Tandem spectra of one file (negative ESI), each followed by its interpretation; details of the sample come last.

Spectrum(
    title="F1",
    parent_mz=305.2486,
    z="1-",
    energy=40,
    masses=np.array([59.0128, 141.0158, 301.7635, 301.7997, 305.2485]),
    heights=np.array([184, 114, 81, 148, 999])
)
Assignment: Best ion formula, uncertain: C20H33O2-. A better scan would help confirm this. RT = 1.1 min

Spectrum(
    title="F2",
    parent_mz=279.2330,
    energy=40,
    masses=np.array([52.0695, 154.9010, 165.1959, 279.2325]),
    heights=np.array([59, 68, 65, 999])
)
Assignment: Best ion formula, uncertain: C18H31O2-. A better scan would help confirm this. RT = 1.1 min

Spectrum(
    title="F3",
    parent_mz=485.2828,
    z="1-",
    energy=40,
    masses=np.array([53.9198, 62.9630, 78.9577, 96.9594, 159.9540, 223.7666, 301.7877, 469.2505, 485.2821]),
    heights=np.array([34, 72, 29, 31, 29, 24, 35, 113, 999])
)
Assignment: Best ion formula, uncertain: C29H42O4P-. A better scan would help confirm this. RT = 1.1 min

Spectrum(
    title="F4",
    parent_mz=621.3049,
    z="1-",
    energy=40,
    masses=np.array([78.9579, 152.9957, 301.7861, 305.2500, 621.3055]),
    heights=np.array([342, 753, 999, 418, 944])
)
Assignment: The ion is C29H50O12P-. A better scan would help confirm this. RT = 1.1 min

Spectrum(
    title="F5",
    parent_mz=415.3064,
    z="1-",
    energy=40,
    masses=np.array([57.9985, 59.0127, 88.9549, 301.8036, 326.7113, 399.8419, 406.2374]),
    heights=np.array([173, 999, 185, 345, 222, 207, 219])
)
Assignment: Best ion formula, uncertain: C23H43O6-. A better scan would help confirm this. Some main peaks are unassigned, so the spectrum may be mixed. RT = 1.1 min

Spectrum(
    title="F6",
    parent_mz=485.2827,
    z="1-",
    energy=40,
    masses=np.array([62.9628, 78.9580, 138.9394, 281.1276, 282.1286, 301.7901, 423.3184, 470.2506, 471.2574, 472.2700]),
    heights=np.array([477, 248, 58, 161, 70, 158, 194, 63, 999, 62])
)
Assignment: Best ion formula, uncertain: C29H42O4P-. A better scan would help confirm this. Some main peaks are unassigned, so the spectrum may be mixed. RT = 1.1 min

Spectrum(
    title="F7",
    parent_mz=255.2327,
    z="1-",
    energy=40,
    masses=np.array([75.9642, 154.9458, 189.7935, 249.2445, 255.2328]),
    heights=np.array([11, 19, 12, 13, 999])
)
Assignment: Best ion formula, uncertain: C16H31O2-. A better scan would help confirm this. RT = 1.1 min

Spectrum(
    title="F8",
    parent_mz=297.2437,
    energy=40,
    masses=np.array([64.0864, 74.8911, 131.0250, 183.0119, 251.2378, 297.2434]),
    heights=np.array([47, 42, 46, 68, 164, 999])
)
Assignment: The ion is C18H33O3-. RT = 1.2 min

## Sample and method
Organism: Homo sapiens
Instrument: Thermo Q Exactive HF hybrid Orbitrap
Study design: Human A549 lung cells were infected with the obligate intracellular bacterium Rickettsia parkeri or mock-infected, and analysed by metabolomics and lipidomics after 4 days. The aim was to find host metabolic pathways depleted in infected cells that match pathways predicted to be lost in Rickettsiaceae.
Sample metadata: time: 4 days; strain: A549; treatment: mock infection (DMEM only); material: A549 cells
Study: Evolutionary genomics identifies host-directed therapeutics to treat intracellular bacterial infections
